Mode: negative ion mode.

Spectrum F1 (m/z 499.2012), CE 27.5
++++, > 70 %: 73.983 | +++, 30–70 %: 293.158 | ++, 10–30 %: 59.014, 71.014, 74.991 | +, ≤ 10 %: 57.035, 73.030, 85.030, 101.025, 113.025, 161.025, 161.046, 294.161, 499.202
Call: Low-mass fragments fit 161.046 C6H9O5-, 113.025 C5H5O3-, 101.025 C4H5O3-, 85.030 C4H5O2-, 73.030 C3H5O2-, 71.014 C3H3O2-, 59.014 C2H3O2-. Formula candidates: C24H35O9S- (94% of fragment height). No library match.

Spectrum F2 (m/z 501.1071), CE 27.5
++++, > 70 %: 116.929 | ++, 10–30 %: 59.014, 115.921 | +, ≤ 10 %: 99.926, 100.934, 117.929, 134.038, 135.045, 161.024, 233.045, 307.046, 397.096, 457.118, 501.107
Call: Likely inorganic or metal-containing ion.

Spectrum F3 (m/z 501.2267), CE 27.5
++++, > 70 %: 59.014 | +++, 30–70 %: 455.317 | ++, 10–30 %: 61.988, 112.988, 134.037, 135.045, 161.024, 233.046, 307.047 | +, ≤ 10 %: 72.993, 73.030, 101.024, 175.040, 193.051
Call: Low-mass fragments fit 101.024 C4H5O3-, 73.030 C3H5O2-, 72.993 C2HO3-, 59.014 C2H3O2-. No confident formula. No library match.
